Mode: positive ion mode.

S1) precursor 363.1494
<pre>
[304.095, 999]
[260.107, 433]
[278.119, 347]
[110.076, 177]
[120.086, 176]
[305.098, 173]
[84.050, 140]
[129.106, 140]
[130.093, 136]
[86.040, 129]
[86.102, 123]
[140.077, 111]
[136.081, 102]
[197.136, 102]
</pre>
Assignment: No annotation. It comes off at 2.6 min.

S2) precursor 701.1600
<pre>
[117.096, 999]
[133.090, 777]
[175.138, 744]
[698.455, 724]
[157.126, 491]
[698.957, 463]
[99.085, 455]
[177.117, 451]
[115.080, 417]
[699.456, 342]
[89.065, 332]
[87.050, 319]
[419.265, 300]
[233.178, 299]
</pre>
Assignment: Ranked ion formulas (unconfirmed): C36H32BrF2N4O4+ (score 0.49, explains 55%); C33H33BrF3N4O5+ (score 0.45, explains 55%). It comes off at 9.5 min.

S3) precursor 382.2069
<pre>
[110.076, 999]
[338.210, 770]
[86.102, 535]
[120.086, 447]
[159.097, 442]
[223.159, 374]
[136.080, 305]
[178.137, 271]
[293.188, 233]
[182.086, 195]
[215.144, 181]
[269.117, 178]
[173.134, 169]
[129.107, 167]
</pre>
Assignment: By mass alone: 173.134 C13H17+. It comes off at 3.1 min.

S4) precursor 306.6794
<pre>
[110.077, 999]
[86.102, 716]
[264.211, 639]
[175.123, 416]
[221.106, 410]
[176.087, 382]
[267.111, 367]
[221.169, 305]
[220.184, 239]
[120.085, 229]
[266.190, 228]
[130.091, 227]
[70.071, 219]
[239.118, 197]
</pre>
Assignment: Unknown. It comes off at 3.0 min.

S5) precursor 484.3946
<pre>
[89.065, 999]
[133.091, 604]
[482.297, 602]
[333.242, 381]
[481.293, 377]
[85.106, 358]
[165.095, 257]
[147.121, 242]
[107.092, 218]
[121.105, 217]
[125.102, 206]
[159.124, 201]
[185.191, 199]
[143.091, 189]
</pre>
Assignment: By mass alone: 159.124 C6H15N4O+. It comes off at 6.8 min.

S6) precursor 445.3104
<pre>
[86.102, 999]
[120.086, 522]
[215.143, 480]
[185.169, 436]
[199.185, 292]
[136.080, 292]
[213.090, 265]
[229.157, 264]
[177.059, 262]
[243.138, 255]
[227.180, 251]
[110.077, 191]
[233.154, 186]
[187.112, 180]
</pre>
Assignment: Unassigned. It comes off at 3.3 min.

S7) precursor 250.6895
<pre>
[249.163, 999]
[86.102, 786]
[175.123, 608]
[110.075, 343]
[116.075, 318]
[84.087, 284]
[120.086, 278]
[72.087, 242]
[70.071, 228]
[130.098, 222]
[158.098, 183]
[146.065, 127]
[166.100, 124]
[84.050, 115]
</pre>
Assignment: Unknown. It comes off at 3.0 min.

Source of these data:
Species: Mus musculus
Mass spectrometer: impact
Latitude and longitude as deposited: 32.84 N, 117.26 W
Method: LC-MS C18 positive ESI, maXis Impact
Extract: 50% methanol
Health: Chagas disease (infected)
Material: feces
Infection phase: post
Time: day 10 post-infection
Treatment: Trypanosoma cruzi infection (CL+Luc)
